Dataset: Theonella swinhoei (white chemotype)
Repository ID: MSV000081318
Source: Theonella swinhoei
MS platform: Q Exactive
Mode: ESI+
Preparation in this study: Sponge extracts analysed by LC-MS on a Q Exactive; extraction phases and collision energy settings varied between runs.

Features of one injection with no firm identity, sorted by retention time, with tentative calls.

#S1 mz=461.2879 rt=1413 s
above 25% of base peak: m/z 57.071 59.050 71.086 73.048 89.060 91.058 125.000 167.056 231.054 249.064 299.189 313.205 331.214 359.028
By mass alone: 89.060 C4H9O2+, 71.086 C5H11+, 59.050 C3H7O+. Possible markers: 89.060 (polyethylene glycol unit). Formula: undetermined. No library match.

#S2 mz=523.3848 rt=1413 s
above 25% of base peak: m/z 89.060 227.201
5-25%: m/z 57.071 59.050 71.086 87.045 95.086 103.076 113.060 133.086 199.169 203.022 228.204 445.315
By mass alone: 133.086 C6H13O3+, 113.060 C6H9O2+, 103.076 C5H11O2+, 95.086 C7H11+, 89.060 C4H9O2+, 87.045 C4H7O2+, 71.086 C5H11+, 59.050 C3H7O+. Possible markers: 89.060 (polyethylene glycol unit). Formula: undetermined. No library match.

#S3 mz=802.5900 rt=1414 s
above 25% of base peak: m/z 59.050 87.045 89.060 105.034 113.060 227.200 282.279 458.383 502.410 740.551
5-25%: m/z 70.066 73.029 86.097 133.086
By mass alone: 133.086 C6H13O3+, 113.060 C6H9O2+, 89.060 C4H9O2+, 87.045 C4H7O2+, 86.097 C5H12N+, 73.029 C3H5O2+, 70.066 C4H8N+, 59.050 C3H7O+. Possible markers: 133.086 (polyethylene glycol unit), 89.060 (polyethylene glycol unit), 86.097 (leucine or isoleucine immonium). Formula: undetermined. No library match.

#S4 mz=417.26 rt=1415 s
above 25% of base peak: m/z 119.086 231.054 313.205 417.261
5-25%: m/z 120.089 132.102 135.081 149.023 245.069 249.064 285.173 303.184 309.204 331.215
By mass alone: 135.081 C9H11O+, 132.102 C6H14NO2+, 119.086 C9H11+. Formula: undetermined. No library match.

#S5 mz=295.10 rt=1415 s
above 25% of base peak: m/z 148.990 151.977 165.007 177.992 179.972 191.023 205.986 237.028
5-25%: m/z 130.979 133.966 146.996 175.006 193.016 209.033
Formula: undetermined. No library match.

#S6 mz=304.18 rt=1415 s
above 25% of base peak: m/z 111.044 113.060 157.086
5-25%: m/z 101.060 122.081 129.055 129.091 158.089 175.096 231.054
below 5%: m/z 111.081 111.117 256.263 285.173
By mass alone: 129.091 C7H13O2+, 113.060 C6H9O2+, 111.044 C6H7O2+, 101.060 C5H9O2+. Formula: undetermined. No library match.

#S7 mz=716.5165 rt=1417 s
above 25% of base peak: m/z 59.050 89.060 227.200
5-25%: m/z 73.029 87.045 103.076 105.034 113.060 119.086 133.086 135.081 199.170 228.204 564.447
By mass alone: 133.086 C6H13O3+, 119.086 C9H11+, 113.060 C6H9O2+, 103.076 C5H11O2+, 89.060 C4H9O2+, 87.045 C4H7O2+, 73.029 C3H5O2+, 59.050 C3H7O+. Possible markers: 89.060 (polyethylene glycol unit). Formula: undetermined. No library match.

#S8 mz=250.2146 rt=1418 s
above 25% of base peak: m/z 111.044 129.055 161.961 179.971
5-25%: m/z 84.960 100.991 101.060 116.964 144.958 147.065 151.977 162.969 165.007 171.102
Formula: undetermined. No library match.

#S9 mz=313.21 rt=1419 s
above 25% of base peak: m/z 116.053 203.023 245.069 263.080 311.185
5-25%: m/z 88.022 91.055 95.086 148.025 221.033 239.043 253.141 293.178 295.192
By mass alone: 95.086 C7H11+, 91.055 C7H7+. Possible markers: 91.055 (benzyl or tropylium). Formula: undetermined. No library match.

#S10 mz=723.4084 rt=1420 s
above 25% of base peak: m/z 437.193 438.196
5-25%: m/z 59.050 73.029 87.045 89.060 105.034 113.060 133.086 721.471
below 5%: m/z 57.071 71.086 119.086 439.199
By mass alone: 133.086 C6H13O3+, 113.060 C6H9O2+, 89.060 C4H9O2+, 87.045 C4H7O2+, 73.029 C3H5O2+, 59.050 C3H7O+. Possible markers: 89.060 (polyethylene glycol unit). Formula: undetermined. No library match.

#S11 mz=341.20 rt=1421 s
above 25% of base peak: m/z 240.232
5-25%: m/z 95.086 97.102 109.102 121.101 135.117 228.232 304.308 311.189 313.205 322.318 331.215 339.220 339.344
By mass alone: 135.117 C10H15+, 121.101 C9H13+, 109.102 C8H13+, 97.102 C7H13+, 95.086 C7H11+. Formula: undetermined. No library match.

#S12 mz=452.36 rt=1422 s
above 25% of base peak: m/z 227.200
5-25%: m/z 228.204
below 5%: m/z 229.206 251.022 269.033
Formula: undetermined. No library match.

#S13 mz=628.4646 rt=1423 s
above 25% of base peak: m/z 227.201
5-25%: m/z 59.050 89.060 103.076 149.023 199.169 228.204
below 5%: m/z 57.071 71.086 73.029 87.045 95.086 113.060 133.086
By mass alone: 103.076 C5H11O2+, 89.060 C4H9O2+, 59.050 C3H7O+. Formula: undetermined. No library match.

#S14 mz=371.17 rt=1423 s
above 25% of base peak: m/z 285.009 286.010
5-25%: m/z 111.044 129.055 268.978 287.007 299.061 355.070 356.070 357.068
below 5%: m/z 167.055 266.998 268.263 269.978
Likely siloxane background ion.

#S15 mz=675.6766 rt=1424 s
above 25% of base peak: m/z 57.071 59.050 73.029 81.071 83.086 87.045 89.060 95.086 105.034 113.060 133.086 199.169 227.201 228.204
By mass alone: 113.060 C6H9O2+, 95.086 C7H11+, 89.060 C4H9O2+, 87.045 C4H7O2+, 83.086 C6H11+, 81.071 C6H9+, 73.029 C3H5O2+, 59.050 C3H7O+, 57.071 C4H9+. Possible markers: 89.060 (polyethylene glycol unit). Formula: undetermined. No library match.
